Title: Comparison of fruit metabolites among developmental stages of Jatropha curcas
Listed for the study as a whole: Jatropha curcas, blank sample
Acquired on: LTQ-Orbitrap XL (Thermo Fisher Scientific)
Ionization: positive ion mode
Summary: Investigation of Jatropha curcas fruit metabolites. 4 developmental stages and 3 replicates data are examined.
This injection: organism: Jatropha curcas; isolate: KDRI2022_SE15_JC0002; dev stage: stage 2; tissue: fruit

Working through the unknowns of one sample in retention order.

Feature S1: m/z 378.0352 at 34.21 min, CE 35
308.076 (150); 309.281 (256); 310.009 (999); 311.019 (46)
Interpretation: Reads as inorganic or metal-containing ion. This scan alone may not settle the call.

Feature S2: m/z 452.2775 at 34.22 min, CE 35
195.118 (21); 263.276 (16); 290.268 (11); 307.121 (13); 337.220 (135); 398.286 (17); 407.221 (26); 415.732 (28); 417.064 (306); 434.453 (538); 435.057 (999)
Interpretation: Tentative composition C21H43NO7P+. Another ion of the same compound would help confirm this. Some main peaks are unassigned, so the spectrum may be mixed.

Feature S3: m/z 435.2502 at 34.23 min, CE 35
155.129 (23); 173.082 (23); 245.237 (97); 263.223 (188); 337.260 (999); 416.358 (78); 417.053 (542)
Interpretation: Tentative composition C21H40O7P+. This scan alone may not settle the call.

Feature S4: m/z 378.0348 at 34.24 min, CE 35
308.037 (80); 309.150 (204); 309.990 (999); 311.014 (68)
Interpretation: Reads as inorganic or metal-containing ion. This scan alone may not settle the call.

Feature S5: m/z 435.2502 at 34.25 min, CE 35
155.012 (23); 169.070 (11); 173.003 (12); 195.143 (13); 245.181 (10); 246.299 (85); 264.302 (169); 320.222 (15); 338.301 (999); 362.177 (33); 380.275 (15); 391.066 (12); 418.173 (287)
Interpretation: Tentative composition C21H40O7P+. This scan alone may not settle the call. Some main peaks are unassigned, so the spectrum may be mixed.

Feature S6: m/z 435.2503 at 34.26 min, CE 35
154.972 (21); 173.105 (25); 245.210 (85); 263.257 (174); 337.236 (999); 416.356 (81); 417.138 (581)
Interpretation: Tentatively the lipid LPA 18:2 (C21H39O7P, [M+H]+). This scan alone may not settle the call.
Annotated peaks: 337.236 C20H33O4+; 245.210 C14H29O3+

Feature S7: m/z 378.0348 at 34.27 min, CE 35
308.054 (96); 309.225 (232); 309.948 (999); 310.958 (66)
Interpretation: Reads as inorganic or metal-containing ion. This scan alone may not settle the call.

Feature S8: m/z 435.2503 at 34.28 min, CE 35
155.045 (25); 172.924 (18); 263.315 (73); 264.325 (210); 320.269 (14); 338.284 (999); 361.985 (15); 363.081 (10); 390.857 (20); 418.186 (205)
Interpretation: Probably LPA 18:2, C21H39O7P, as [M+H]+.

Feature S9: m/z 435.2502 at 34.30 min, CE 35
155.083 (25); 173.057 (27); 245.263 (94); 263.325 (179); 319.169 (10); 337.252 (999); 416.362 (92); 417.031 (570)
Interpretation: Tentatively the lipid LPA 18:2 (C21H39O7P, [M+H]+). This scan alone may not settle the call.
Annotated peaks: 337.252 C17H38O4P+

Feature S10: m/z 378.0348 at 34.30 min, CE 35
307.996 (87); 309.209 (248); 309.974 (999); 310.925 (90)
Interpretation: Reads as inorganic or metal-containing ion. This scan alone may not settle the call.

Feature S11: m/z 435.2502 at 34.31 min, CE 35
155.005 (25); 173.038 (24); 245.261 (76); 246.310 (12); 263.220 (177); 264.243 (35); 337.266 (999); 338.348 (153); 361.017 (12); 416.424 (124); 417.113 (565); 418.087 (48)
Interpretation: Tentative composition C21H40O7P+. This scan alone may not settle the call. Some main peaks are unassigned, so the spectrum may be mixed.

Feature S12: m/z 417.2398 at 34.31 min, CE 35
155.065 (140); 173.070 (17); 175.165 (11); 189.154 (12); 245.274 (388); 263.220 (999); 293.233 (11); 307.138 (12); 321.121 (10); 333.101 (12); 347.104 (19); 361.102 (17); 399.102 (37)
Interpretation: Tentative composition C21H38O6P+. Another ion of the same compound would help confirm this.

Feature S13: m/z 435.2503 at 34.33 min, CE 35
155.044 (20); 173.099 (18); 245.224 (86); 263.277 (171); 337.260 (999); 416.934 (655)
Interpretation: Tentative composition C21H40O7P+. This scan alone may not settle the call.

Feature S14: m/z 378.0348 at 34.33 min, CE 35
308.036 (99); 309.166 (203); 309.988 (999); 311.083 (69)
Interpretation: Reads as inorganic or metal-containing ion. This scan alone may not settle the call.

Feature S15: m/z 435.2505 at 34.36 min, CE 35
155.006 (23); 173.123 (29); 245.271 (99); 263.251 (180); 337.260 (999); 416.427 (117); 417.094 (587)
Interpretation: Tentative composition C21H40O7P+. This scan alone may not settle the call.

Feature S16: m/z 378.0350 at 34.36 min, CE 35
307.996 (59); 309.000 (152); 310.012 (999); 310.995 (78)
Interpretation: Reads as inorganic or metal-containing ion. This scan alone may not settle the call.

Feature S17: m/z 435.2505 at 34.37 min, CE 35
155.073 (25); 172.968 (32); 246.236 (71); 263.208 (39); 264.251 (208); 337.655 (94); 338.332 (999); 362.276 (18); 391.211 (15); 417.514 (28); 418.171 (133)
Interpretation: Tentative composition C21H40O7P+. This scan alone may not settle the call. Some main peaks are unassigned, so the spectrum may be mixed.

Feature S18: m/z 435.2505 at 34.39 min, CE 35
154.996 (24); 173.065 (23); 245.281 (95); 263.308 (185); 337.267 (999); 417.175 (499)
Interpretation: Tentative composition C21H40O7P+. This scan alone may not settle the call. Some main peaks are unassigned, so the spectrum may be mixed.

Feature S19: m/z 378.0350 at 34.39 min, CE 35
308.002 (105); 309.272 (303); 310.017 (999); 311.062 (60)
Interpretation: Reads as inorganic or metal-containing ion. This scan alone may not settle the call.

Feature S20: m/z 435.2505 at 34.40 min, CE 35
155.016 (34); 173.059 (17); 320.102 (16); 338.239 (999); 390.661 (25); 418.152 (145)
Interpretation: Tentatively the lipid LPA 18:2 (C21H39O7P, [M+H]+). This scan alone may not settle the call.

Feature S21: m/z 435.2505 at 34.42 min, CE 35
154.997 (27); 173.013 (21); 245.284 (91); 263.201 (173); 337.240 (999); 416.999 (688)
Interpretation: Tentatively the lipid LPA 18:2 (C21H39O7P, [M+H]+). This scan alone may not settle the call.
Annotated peaks: 337.240 C20H33O4+; 263.201 C17H27O2+

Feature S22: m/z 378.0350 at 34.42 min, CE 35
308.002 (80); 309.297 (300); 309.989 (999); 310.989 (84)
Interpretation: Reads as inorganic or metal-containing ion. This scan alone may not settle the call.

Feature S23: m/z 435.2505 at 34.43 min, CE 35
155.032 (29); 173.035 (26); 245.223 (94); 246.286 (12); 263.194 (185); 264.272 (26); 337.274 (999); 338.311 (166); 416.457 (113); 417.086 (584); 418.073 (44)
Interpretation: Tentative composition C21H40O7P+. This scan alone may not settle the call. Some main peaks are unassigned, so the spectrum may be mixed.

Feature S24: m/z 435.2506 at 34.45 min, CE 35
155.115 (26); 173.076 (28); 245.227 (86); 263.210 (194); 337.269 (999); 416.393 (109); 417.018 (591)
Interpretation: Tentative composition C21H40O7P+. This scan alone may not settle the call. Some main peaks are unassigned, so the spectrum may be mixed.

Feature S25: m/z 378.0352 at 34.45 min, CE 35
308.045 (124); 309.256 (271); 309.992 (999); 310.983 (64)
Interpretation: Reads as inorganic or metal-containing ion. This scan alone may not settle the call.
